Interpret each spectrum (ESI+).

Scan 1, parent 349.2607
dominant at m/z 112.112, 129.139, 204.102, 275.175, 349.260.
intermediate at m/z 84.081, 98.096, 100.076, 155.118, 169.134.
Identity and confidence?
Tentative composition C19H33N4O2+. (p = 0.61). tR 119 s.
Chance of each structure for C19H32N4O2 [M+H]+: 8-(4-hydroxyphenyl)-1,5,9,13-tetrazacycloheptadecan-6-one, OC1=NCCCNCCCCNCCCNC(c2ccc(O)cc2)C1 (in silico): 9%; 8-(3-hydroxyphenyl)-1,5,9,13-tetrazacycloheptadecan-6-one, O=C1CC(c2cccc(O)c2)NCCCNCCCCNCCCN1: 4%; NCCCNCCCCNCCCNC(=O)C=Cc1ccc(O)cc1 (in silico): 3%; not listed: 84%

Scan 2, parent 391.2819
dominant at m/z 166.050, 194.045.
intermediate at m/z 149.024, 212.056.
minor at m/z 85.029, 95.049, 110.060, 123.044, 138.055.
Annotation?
Small ions: 138.055 C7H8NO2+, 110.060 C6H8NO+. Formula: undetermined. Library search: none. tR 119 s.

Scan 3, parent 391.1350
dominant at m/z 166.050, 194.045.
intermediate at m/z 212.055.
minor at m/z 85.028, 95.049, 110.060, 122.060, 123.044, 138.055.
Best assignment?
Fragment formulas: 212.055 C9H10NO5+, 194.045 C9H8NO4+, 166.050 C8H8NO3+, 138.055 C7H8NO2+, 123.044 C7H7O2+, 110.060 C6H8NO+. [M+NH4]+ of C15H19NO10; probably DIMBOA + O-Hex, COc1ccc2c(c1)OC(OC1OC(CO)C(O)C(O)C1O)C(=O)N2O or a near isomer. Likely class: Organooxygen compounds. (p = 0.90). tR 122 s.
Chance of each structure for C15H19NO10 [M+NH4]+: DIMBOA + O-Hex, COc1ccc2c(c1)OC(OC1OC(CO)C(O)C(O)C1O)C(=O)N2O: 90%; not listed: 10%

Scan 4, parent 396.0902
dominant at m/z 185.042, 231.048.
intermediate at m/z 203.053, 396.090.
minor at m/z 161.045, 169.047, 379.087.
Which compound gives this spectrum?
Peaks explained: 231.048 C7H12NaO7+, 203.053 C6H12NaO6+, 185.042 C6H10NaO5+. [M+Na]+ of C15H19NO10; probably DIMBOA + O-Hex, COc1ccc2c(c1)OC(OC1OC(CO)C(O)C(O)C1O)C(=O)N2O or a near isomer. (p = 0.86). tR 122 s.
Chance of each structure for C15H19NO10 [M+Na]+: DIMBOA + O-Hex, COc1ccc2c(c1)OC(OC1OC(CO)C(O)C(O)C1O)C(=O)N2O: 86%; not listed: 14%

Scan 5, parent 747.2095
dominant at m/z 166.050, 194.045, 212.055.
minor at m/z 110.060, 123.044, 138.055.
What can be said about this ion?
Fragment formulas: 212.055 C9H10NO5+, 194.045 C9H8NO4+, 166.050 C8H8NO3+, 110.060 C6H8NO+. Tentative composition C30H39N2O20+. Likely class: Organooxygen compounds. (p = 0.88). tR 122 s.
Chance of each structure for C15H19NO10 [2M+H]+: DIMBOA + O-Hex, COc1ccc2c(c1)OC(OC1OC(CO)C(O)C(O)C1O)C(=O)N2O: 30%; not listed: 70%

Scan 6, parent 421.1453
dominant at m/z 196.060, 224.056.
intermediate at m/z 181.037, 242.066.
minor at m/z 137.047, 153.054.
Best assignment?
Main product ions: 242.066 C10H12NO6+, 224.056 C10H10NO5+, 196.060 C9H10NO4+, 153.054 C8H9O3+. [M+NH4]+ of C16H21NO11; probably COc1ccc2c(c1OC)OC(OC1OC(CO)C(O)C(O)C1O)C(=O)N2O or a near isomer. Likely class: Organooxygen compounds. (p = 0.72). tR 123 s.
Chance of each structure for C16H21NO11 [M+NH4]+: COc1ccc2c(c1OC)OC(OC1OC(CO)C(O)C(O)C1O)C(=O)N2O: 72%; not listed: 28%

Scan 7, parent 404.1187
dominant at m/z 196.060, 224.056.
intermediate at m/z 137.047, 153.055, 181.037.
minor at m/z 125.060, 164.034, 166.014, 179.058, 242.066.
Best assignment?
Losses from the precursor: C6H12O6 to 224.056. Tentatively COc1ccc2c(c1OC)OC(OC1OC(CO)C(O)C(O)C1O)C(=O)N2O or a related isomer (C16H21NO11, [M+H]+). (p = 0.58). tR 123 s.
Chance of each structure for C16H21NO11 [M+H]+: COc1ccc2c(c1OC)OC(OC1OC(CO)C(O)C(O)C1O)C(=O)N2O: 58%; COc1cc2c(cc1OC)N(O)C(=O)C(OC1OC(CO)C(O)C(O)C1O)O2 (in silico): 3%; not listed: 39%

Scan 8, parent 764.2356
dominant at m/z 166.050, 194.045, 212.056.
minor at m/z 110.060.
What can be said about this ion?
Tentatively DIMBOA + O-Hex, COc1ccc2c(c1)OC(OC1OC(CO)C(O)C(O)C1O)C(=O)N2O or a related isomer (C15H19NO10, [2M+NH4]+). This ion alone may not settle the call. (p = 0.52). tR 123 s.

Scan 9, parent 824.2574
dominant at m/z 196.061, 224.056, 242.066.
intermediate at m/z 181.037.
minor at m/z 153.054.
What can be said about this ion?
Tentative composition C32H46N3O22+. This ion alone may not settle the call. (p = 0.79). tR 124 s.

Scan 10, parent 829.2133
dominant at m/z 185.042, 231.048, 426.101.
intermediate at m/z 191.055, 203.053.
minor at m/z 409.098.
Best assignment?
Peaks explained: 426.101 C16H21NNaO11+, 231.048 C7H12NaO7+, 203.053 C6H12NaO6+, 185.042 C6H10NaO5+. Tentative composition C32H42N2NaO22+. Likely class: Organooxygen compounds. (p = 0.54). tR 124 s.

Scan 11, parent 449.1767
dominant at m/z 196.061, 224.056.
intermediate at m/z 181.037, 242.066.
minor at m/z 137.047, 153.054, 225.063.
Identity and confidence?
Peaks explained: 224.056 C10H10NO5+, 196.061 C9H10NO4+. Likely formula C18H25NO11 ([M+NH4]+, ion C18H29N2O11+). (p = 0.76). tR 124 s.

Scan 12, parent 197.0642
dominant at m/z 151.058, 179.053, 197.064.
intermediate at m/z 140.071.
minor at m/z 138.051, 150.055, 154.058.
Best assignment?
Losses from the precursor: H2O to 179.053, CH2O2 to 151.058. Composition C9H10NO4+; not identified further. What was isolated is the M+1 isotope of that ion. tR 127 s.

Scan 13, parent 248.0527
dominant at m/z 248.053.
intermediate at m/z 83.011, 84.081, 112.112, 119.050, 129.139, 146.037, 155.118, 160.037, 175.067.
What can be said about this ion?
Composition C10H11NNaO5+; not identified further. This ion alone may not settle the call. tR 127 s.

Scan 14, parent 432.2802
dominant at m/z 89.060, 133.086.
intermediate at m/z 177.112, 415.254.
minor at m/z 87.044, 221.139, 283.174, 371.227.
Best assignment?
Losses from the precursor: NH3 to 415.254. Likely Nonaethylene glycol, OCCOCCOCCOCCOCCOCCOCCOCCOCCO (C18H38O10, [M+NH4]+). (p = 0.88). tR 128 s.
Chance of each structure for C18H38O10 [M+NH4]+: Nonaethylene glycol, OCCOCCOCCOCCOCCOCCOCCOCCOCCO: 88%; not listed: 12%

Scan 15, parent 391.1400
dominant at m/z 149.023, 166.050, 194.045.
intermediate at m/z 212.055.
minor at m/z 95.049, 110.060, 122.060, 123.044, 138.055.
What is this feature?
Ranked ion formulas (unconfirmed): C21H19N4O4+, score 0.67. Under C21H19N4O4+: fragment formulas: 194.045 C9H8NO4+, 166.050 C8H8NO3+, 149.023 C8H5O3+, 138.055 C7H8NO2+, 110.060 C6H8NO+. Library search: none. tR 129 s.

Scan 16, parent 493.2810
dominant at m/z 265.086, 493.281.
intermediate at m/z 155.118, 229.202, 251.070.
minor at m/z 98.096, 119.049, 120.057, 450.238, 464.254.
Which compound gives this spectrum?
Tentatively O=C1C2c3cc(ccc3OC2c2ccc(O)cc2)C2CC(O)=NCCCN1CCCCNCCCN2 or a related isomer (C28H36N4O4, [M+H]+). Likely class: 2-arylbenzofuran flavonoids. (p = 0.52). tR 129 s.
Chance of each structure for C28H36N4O4 [M+H]+: O=C1C2c3cc(ccc3OC2c2ccc(O)cc2)C2CC(O)=NCCCN1CCCCNCCCN2: 35%; O=C1CC2NCCCNCCCCN(CCCN1)C(=O)C=Cc1ccc(O)c(c1)Oc1ccc2cc1: 12%; O=C1CC2NCCCNCCCCN(CCCN1)C(=O)C1c3c(cccc32)OC1c1ccc(O)cc1: 11%; O=C1CC2NCCCCNCCCN(CCCN1)C(=O)C1c3cc2ccc3OC1c1ccc(O)cc1: 6%; not listed: 36%

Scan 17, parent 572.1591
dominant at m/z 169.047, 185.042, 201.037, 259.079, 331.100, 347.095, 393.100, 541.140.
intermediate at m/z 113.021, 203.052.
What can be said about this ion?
Peaks explained: 347.095 C12H20NaO10+, 201.037 C6H10NaO6+, 185.042 C6H10NaO5+. Tentative composition C22H31NNaO15+. (p = 0.64). tR 129 s.

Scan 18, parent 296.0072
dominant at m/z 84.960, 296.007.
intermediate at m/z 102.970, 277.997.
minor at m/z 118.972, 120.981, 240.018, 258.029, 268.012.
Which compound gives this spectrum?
Likely inorganic or metal-containing ion. This scan alone may not settle the call. (p = 0.78). tR 130 s.

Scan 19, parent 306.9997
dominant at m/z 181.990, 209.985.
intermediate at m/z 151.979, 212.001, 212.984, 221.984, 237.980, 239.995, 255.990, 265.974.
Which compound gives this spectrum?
Reads as iron adduct ion (FeC11H11N2O5+). (p = 0.84). tR 131 s.

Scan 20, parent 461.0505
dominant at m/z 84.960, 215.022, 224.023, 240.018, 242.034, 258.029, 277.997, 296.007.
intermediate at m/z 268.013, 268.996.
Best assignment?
Formula: undetermined. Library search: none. tR 131 s.

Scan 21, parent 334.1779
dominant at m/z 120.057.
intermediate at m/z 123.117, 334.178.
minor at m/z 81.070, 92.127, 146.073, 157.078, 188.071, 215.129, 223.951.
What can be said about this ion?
Likely formula C16H28ClNO4 ([M+H]+, ion C16H29ClNO4+). (p = 0.76). tR 136 s.
Chance of each structure for C16H28ClNO4 [M+H]+: CC1(C)CC(OC(=O)CCCC(=O)O)CC(C)(C)N1CCCl (in silico): 14%; not listed: 86%

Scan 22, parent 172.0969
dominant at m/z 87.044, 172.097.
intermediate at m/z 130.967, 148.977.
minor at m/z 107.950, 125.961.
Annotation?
Composition C8H14NO3+; not identified further. This scan alone may not settle the call. (p = 0.97). tR 137 s.

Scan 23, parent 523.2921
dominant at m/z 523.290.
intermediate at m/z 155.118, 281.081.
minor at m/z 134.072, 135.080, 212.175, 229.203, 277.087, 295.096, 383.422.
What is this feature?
Likely formula C29H38N4O5 ([M+H]+, ion C29H39N4O5+). This scan alone may not settle the call. (p = 0.90). tR 137 s.
Chance of each structure for C29H38N4O5 [M+H]+: Ephedradine B, COc1cc(C2Oc3ccc4cc3C2C(=O)N2CCCCNCCCNC4CC(O)=NCCC2)ccc1O: 10%; COc1cc2cc3c1OC(c1ccc(O)cc1)C3C(=O)N1CCCCNCCCNC2CC(=O)NCCC1: 5%; COc1ccc(C2Oc3c(O)cc4cc3C2C(=O)N2CCCCNCCCNC4CC(=O)NCCC2)cc1 (in silico): 5%; not listed: 80%

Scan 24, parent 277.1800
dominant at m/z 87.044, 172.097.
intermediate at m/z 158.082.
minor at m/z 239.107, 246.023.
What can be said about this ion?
Small ions: 87.044 C4H7O2+. Formula: undetermined. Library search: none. tR 138 s.

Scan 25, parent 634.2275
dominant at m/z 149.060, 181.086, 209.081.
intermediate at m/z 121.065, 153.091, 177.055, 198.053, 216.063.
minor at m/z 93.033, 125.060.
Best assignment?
Small ions: 153.091 C9H13O2+, 121.065 C8H9O+, 93.033 C6H5O+. Ranked ion formulas (unconfirmed): C34H36NO11+, score 0.31. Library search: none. tR 139 s.

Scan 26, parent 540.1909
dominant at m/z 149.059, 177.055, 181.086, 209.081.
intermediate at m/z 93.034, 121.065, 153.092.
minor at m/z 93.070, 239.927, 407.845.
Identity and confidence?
Small ions: 153.092 C9H13O2+, 121.065 C8H9O+, 93.070 C7H9+, 93.034 C6H5O+. Ranked ion formulas (unconfirmed): C21H34NO15+, score 0.49. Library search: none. tR 141 s.

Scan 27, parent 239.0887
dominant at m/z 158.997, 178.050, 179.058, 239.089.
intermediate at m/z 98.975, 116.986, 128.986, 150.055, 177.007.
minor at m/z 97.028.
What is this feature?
Composition C10H16NaO5+; not identified further. This ion alone may not settle the call. Some main peaks are unassigned, so the spectrum may be mixed. tR 143 s.

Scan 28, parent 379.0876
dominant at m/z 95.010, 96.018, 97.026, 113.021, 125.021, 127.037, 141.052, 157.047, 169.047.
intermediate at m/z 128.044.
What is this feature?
Formula: undetermined. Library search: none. tR 143 s.

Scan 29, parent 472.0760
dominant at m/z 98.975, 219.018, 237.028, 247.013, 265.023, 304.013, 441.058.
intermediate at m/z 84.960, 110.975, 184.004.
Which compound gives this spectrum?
Likely metal adduct ion. (p = 0.78). tR 144 s.

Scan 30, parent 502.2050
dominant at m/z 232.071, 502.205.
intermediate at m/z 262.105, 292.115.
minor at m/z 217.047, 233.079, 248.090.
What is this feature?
Peaks explained: 292.115 C13H19NNaO5+, 262.105 C12H17NNaO4+, 248.090 C11H15NNaO4+, 233.079 C11H14NaO4+, 217.047 C10H10NaO4+. Likely formula C24H33NO9 ([M+Na]+, ion C24H33NNaO9+). (p = 0.79). tR 146 s.
Chance of each structure for C24H33NO9 [M+Na]+: COc1cc(C(NCCO)C(CO)Oc2c(OC)cc(C=CCO)cc2OC)cc(OC)c1O (in silico): 20%; not listed: 80%

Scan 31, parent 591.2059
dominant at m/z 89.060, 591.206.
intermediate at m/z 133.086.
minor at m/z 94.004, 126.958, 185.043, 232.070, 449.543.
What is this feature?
Likely formula C27H36O13 ([M+Na]+, ion C27H36NaO13+). (p = 0.96). tR 147 s.
Chance of each structure for C27H36O13 [M+Na]+: Citrusin B, COc1cc(C(O)C(CO)Oc2c(OC)cc(C=CCO)cc2OC)ccc1OC1OC(CO)C(O)C(O)C1O: 17%; COc1cc(C(O)C(COC2OC(CO)C(O)C(O)C2O)Oc2c(OC)cc(CC=CO)cc2OC)ccc1O: 14%; Guaiacylglycerol beta-sinapyl ether 7-O-glucoside, COc1cc(C(OC2OC(CO)C(O)C(O)C2O)C(CO)Oc2c(OC)cc(C=CCO)cc2OC)ccc1O: 12%; not listed: 57%

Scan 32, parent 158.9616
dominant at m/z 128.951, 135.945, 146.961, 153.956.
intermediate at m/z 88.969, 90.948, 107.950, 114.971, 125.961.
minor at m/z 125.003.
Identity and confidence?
Likely inorganic or metal-containing ion. (p = 0.80). tR 148 s.

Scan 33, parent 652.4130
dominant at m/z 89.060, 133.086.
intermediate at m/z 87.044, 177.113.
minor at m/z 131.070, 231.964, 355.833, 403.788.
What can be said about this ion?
Likely HO-PEG14-OH, OCCOCCOCCOCCOCCOCCOCCOCCOCCOCCOCCOCCOCCOCCO (C28H58O15, [M+NH4]+). Likely class: Organooxygen compounds. (p = 0.86). tR 152 s.
Chance of each structure for C28H58O15 [M+NH4]+: HO-PEG14-OH, OCCOCCOCCOCCOCCOCCOCCOCCOCCOCCOCCOCCOCCOCCO: 86%; not listed: 14%

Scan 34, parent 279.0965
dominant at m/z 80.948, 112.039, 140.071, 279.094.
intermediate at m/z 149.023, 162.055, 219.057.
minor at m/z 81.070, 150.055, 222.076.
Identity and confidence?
Small ions: 140.071 C7H10NO2+, 112.039 C5H6NO2+, 81.070 C6H9+. Formula: undetermined. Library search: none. tR 154 s.

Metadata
Organism or sample type: Zea mays
Mass spectrometer: Q-Exactive
Preparation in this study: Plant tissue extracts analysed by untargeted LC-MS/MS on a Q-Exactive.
This injection: material: root; treatment: uninoculated control; time: time point T3
Study: Corn Time Laps II
